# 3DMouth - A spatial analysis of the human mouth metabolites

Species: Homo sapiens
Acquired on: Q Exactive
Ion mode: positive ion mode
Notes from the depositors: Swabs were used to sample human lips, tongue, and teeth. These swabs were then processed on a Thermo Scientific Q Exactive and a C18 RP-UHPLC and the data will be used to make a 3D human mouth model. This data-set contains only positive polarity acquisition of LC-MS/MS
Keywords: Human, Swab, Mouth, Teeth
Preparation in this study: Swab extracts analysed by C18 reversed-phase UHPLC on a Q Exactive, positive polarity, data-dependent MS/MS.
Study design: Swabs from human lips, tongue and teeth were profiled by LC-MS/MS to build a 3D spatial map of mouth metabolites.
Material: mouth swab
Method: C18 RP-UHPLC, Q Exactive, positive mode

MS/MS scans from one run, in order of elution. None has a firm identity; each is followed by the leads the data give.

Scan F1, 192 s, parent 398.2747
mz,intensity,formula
398.275,13,C18H40NO8+ precursor
381.248,3,
177.112,3,
173.117,12,C9H17O3+
148.105,3,
147.101,34,C7H15O3+
133.086,14,C6H13O3+
130.094,2,
129.091,27,C7H13O2+
117.091,6,C6H13O2+
104.079,6,
103.076,100,C5H11O2+
89.060,24,C4H9O2+
87.045,40,C4H7O2+
85.065,20,C5H9O+
Best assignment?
[M+NH4]+ of C18H36O8; best candidate, uncertain: C=CCOCCOCCOCCOCCOCCOCCOCCOC.
Structure candidates for C18H36O8 [M+NH4]+, most likely first: C=CCOCCOCCOCCOCCOCCOCCOCCOC 69% | something else 31%

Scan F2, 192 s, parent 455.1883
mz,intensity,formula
455.188,100,C20H32NaO10+ precursor
394.214,2,
393.212,5,
305.160,2,
302.050,2,
261.133,4,
239.093,2,C12H15O5+
217.107,4,
177.112,3,C8H17O4+
174.085,2,
173.081,9,
156.076,2,
155.070,10,
133.086,11,C6H13O3+
131.072,1,C6H11O3+
117.093,1,C6H13O2+
113.060,2,C6H9O2+
111.046,2,C6H7O2+
103.076,2,C5H11O2+
89.060,15,C4H9O2+
87.045,3,C4H7O2+
86.098,1,
Best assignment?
Tentative composition C20H32NaO10+.
Structure candidates for C20H32O10 [M+Na]+, most likely first: 1,4,7,14,17,20-hexaoxacyclohexacosane-8,13,21,26-tetrone, O=C1CCCCC(=O)OCCOCCOC(=O)CCCCC(=O)OCCOCCO1 14% | something else 86%

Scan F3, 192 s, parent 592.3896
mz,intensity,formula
592.390,8,C26H58NO13+ precursor
177.112,3,
149.071,4,
148.105,3,
147.101,38,C7H15O3+
133.086,9,C6H13O3+
123.092,6,
117.091,4,C6H13O2+
104.079,6,
103.076,100,C5H11O2+
89.060,12,C4H9O2+
87.045,2,
Which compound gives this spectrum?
[M+NH4]+ of C26H54O13; best candidate, uncertain: COCCOCCOCCOCCOCCOCCOCCOCCOCCOCCOCCOCCOC.
Structure candidates for C26H54O13 [M+NH4]+, most likely first: COCCOCCOCCOCCOCCOCCOCCOCCOCCOCCOCCOCCOC 58% | something else 42%

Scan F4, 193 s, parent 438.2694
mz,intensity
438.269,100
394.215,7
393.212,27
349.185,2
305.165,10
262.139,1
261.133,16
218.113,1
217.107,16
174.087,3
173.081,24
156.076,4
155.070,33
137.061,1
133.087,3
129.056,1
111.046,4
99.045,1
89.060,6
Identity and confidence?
Neutral losses: C2H7N to 393.212. Fragments with one fitting formula: 89.060 C4H9O2+. Possible markers: 89.060 (polyethylene glycol unit). No formula scored well. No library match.

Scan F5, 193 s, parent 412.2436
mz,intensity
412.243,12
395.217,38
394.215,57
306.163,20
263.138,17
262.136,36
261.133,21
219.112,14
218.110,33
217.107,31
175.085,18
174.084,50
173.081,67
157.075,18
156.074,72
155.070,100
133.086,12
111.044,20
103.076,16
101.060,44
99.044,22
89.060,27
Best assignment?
Tentative composition C18H36NO9+. The selected precursor is its M+2 isotope peak.

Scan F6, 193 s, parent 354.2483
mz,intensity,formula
354.248,11,C16H36NO7+ precursor
236.103,4,
219.076,5,
193.100,8,
192.080,5,
177.112,4,
173.117,10,C9H17O3+
149.071,6,
148.107,3,
147.101,31,C7H15O3+
144.102,7,
133.086,12,C6H13O3+
130.094,3,
129.091,22,C7H13O2+
117.091,4,C6H13O2+
104.080,7,
103.076,100,C5H11O2+
101.060,21,C5H9O2+
100.077,9,
89.060,19,C4H9O2+
87.045,29,C4H7O2+
85.065,14,C5H9O+
Best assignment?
Ion C16H36NO7+, likely [M+NH4]+ of C16H32O7; structure open. This scan alone may not settle the call.

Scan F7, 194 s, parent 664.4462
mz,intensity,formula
664.447,39,C30H66NO14+ precursor
193.098,2,
177.113,2,
148.104,3,
147.101,39,C7H15O3+
133.086,6,C6H13O3+
117.091,5,C6H13O2+
104.079,8,
103.076,100,C5H11O2+
89.060,10,C4H9O2+
87.045,3,
Identity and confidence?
Ion C30H66NO14+, likely [M+NH4]+ of C30H62O14; structure open. This scan alone may not settle the call.

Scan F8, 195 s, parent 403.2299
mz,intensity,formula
403.230,100,C18H36NaO8+ precursor
362.186,2,
361.183,11,C15H30NaO8+ (C3H6 lost)
What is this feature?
Ion C18H36NaO8+, likely [M+Na]+ of C18H36O8; structure open. Likely class: Organooxygen compounds. Another ion of the same compound would help confirm this.

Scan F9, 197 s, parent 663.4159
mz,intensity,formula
147.101,27,C7H15O3+
133.086,7,C6H13O3+
117.091,5,C6H13O2+
104.079,5,
103.076,100,C5H11O2+
89.060,11,C4H9O2+
87.045,3,
Identity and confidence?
[M+H]+ of C30H62O15; best candidate, uncertain: COCCOCCOCCOCCOCCOCCOCCOCCOCCOCCOCCOCCOCCOCCOC. Likely class: Organooxygen compounds.
Structure candidates for C30H62O15 [M+H]+, most likely first: COCCOCCOCCOCCOCCOCCOCCOCCOCCOCCOCCOCCOCCOCCOC 61% | something else 39%

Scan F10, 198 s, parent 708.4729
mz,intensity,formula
708.473,34,C32H70NO15+ precursor
148.105,3,
147.101,31,C7H15O3+
133.086,7,C6H13O3+
117.091,6,C6H13O2+
104.079,7,
103.076,100,C5H11O2+
89.060,11,C4H9O2+
87.045,3,
Best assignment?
Tentative composition C32H70NO15+.
Structure candidates for C32H66O15 [M+NH4]+, most likely first: COCCOCCOCCOCCOCCOCCOCCOCCOCCOCCOCCOCCOCCOCCOC(C)C (in silico) 5% | COCCOCCOCCOCCOCC(C)(COCCOCCOCCOCCOC)COCCOCCOCCOCCOC 4% | CCCOCCOCCOCCOCCOCCOCCOCCOCCOCCOCCOCCOCCOCCOCCOC (in silico) 4% | something else 87%

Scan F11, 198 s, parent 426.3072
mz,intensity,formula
426.306,15,C20H44NO8+ precursor
177.112,2,
173.117,4,C9H17O3+
148.105,3,
147.101,18,C7H15O3+
133.086,13,C6H13O3+
130.094,4,
129.091,18,C7H13O2+
117.091,6,C6H13O2+
104.079,13,
103.076,100,C5H11O2+
90.064,2,
89.060,30,C4H9O2+
88.048,5,
87.045,50,C4H7O2+
86.069,3,
85.065,24,C5H9O+
What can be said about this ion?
Tentative composition C20H44NO8+. Another ion of the same compound would help confirm this.

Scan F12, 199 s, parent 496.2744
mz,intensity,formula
496.276,7,C22H42NO11+ precursor
476.176,4,
437.238,16,C20H37O10+ (C2H5NO lost)
434.209,9,
433.207,47,C20H33O10+ (C2H9NO lost)
389.180,10,
345.153,4,
323.171,6,C14H27O8+
305.160,7,C14H25O7+
261.133,21,C12H21O6+
260.080,5,
259.075,11,C18H11O2+
218.110,8,
217.107,100,
199.099,5,
174.085,4,
173.081,76,
155.070,81,
151.034,5,
129.055,7,C6H9O3+
111.044,18,C6H7O2+
89.060,8,C4H9O2+
Best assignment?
Ion C22H42NO11+, likely [M+NH4]+ of C22H38O11; structure open.

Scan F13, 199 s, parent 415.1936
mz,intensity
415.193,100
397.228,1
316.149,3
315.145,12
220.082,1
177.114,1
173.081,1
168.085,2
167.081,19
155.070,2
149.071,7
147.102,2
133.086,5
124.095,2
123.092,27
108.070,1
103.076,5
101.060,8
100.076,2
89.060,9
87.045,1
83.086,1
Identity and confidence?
The ion is C18H32NaO9+. Another ion of the same compound would help confirm this.

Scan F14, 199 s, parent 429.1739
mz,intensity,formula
429.173,38,C18H30NaO10+ precursor
413.191,4,
283.115,5,C12H20NaO6+
281.113,2,
257.099,16,C10H18NaO6+
239.149,6,C10H23O6+
237.087,4,
219.076,21,
209.138,5,C9H21O5+
193.097,4,
191.128,4,C9H19O4+
177.112,3,
165.112,4,C7H17O4+
155.070,5,
149.071,8,
147.101,46,C7H15O3+
133.086,13,C6H13O3+
107.071,2,
104.079,4,
103.076,100,C5H11O2+
89.060,21,C4H9O2+
87.045,6,C4H7O2+
Which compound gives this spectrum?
Ion C18H30NaO10+, likely [M+Na]+ of C18H30O10; structure open. Likely class: Carboxylic acids and derivatives. This scan alone may not settle the call.
Structure candidates for C18H30O10 [M+Na]+, most likely first: O=C(O)CCCCC(=O)OCCOCCOCCOC(=O)CCCCC(=O)O 31% | something else 69%

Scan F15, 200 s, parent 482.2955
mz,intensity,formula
482.296,100,C22H44NO10+ precursor
438.242,5,
437.238,24,C20H37O10+ (C2H7N lost)
393.212,4,C18H33O9+ (C4H11NO lost)
349.186,5,C16H29O8+
305.159,9,C14H25O7+
274.105,2,
273.097,16,
262.141,2,
261.133,22,C12H21O6+
218.114,3,
217.107,20,
193.097,7,
174.087,3,
173.081,32,
156.076,3,
155.070,35,
149.072,3,
133.086,5,C6H13O3+
111.046,10,C6H7O2+
89.060,8,C4H9O2+
83.051,2,C5H7O+
Best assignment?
Tentative composition C22H44NO10+.

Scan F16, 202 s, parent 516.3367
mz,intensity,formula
516.337,4,C23H50NO11+ precursor
499.312,3,
221.138,2,
219.123,2,
177.112,17,C8H17O4+
175.097,6,C8H15O4+
149.071,2,
147.101,5,C7H15O3+
134.089,4,
133.086,61,C6H13O3+
131.070,8,C6H11O3+
123.092,5,
117.091,2,
107.071,3,
103.076,13,C5H11O2+
90.063,4,
89.060,100,C4H9O2+
87.045,31,C4H7O2+
Identity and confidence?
Tentative composition C23H50NO11+.
Structure candidates for C23H46O11 [M+NH4]+, most likely first: C=CCOCCOCCOCCOCCOCCOCCOCCOCCOCCOCCO 15% | C=C(C)OCCOCCOCCOCCOCCOCCOCCOCCOCCOCCO (in silico) 7% | something else 78%

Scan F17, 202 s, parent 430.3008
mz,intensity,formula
387.165,3,
341.216,3,
239.148,2,
219.076,7,
191.128,2,
171.065,5,C8H11O4+
155.070,9,
148.105,4,
147.102,50,C7H15O3+
133.086,6,C6H13O3+
117.091,3,
104.079,7,
103.076,100,C5H11O2+
89.060,11,C4H9O2+
87.045,2,
Best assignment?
Tentative composition C19H44NO9+.

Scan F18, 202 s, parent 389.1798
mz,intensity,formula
389.180,28,C18H29O9+ precursor
345.154,5,C16H25O8+ (C2H4O lost)
261.133,4,C12H21O6+
217.107,14,
174.084,4,
173.081,33,
167.034,3,
156.074,11,
155.070,100,
149.023,31,C8H5O3+
129.055,6,C6H9O3+
127.075,6,C7H11O2+
113.060,3,
111.044,17,C6H7O2+
101.060,4,C5H9O2+
83.050,9,C5H7O+
Best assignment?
[M+H]+ of C18H28O9; best candidate, uncertain: 1,4,7,14,17-pentaoxacyclotricosane-8,13,18,23-tetrone, O=C1CCCCC(=O)OCCOC(=O)CCCCC(=O)OCCOCCO1.
Structure candidates for C18H28O9 [M+H]+, most likely first: 1,4,7,14,17-pentaoxacyclotricosane-8,13,18,23-tetrone, O=C1CCCCC(=O)OCCOC(=O)CCCCC(=O)OCCOCCO1 65% | something else 35%

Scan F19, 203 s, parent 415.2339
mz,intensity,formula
397.223,3,
316.148,12,
315.145,51,C16H19N4O3+
168.085,6,
167.081,59,C8H11N2O2+
150.075,2,
149.071,24,C8H9N2O+
133.086,2,
124.095,9,
123.092,100,C7H11N2+
108.068,3,
106.065,3,
103.076,3,
89.060,4,
83.086,5,C6H11+
Best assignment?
Tentative composition C22H31N4O4+.

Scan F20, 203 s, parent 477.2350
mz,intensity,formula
477.233,5,C22H37O11+ precursor
433.206,4,C20H33O10+ (C2H4O lost)
390.183,2,
389.180,10,C18H29O9+ (C4H8O2 lost)
345.155,2,
275.146,3,
261.133,5,C12H21O6+
218.110,2,
217.107,16,
199.097,2,
174.084,2,
173.081,25,
156.074,9,
155.070,100,
137.060,2,
129.055,6,C6H9O3+
127.075,5,C7H11O2+
113.060,3,
111.044,15,C6H7O2+
101.060,2,
89.060,3,
83.050,7,C5H7O+
Identity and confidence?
Ion C22H37O11+, likely [M+H]+ of C22H36O11; structure open.
Structure candidates for C22H36O11 [M+H]+, most likely first: O=C1CCCCC(=O)OCCOCCOC(=O)CCCCC(=O)OCCOCCOCCO1 (in silico) 20% | something else 80%

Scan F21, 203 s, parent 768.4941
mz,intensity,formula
768.493,8,C34H74NO17+ precursor
148.105,3,
147.101,36,C7H15O3+
133.086,8,C6H13O3+
117.091,6,C6H13O2+
104.079,5,
103.076,100,C5H11O2+
89.060,11,C4H9O2+
87.045,3,
Which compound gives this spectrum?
[M+NH4]+ of C34H70O17; best candidate, uncertain: COCCOCCOCCOCCOCCOCCOCCOCCOCCOCCOCCOCCOCCOCCOCCOCCOC. Likely class: Organooxygen compounds.
Structure candidates for C34H70O17 [M+NH4]+, most likely first: COCCOCCOCCOCCOCCOCCOCCOCCOCCOCCOCCOCCOCCOCCOCCOCCOC 64% | something else 36%

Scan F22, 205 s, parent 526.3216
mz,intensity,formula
526.322,100,C24H48NO11+ precursor
482.267,6,
481.264,22,C22H41O11+ (C2H7N lost)
393.211,5,C18H33O9+
349.186,7,C16H29O8+
306.168,3,
305.159,13,C14H25O7+
262.137,3,
261.133,27,C12H21O6+
217.107,22,
177.115,2,
174.087,3,
173.081,37,
156.076,3,
155.070,41,
137.062,3,C8H9O2+
133.088,8,C6H13O3+
129.056,3,C6H9O3+
111.044,8,C6H7O2+
99.046,3,C5H7O2+
89.060,11,C4H9O2+
83.051,2,C5H7O+
Best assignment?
Tentative composition C24H48NO11+.
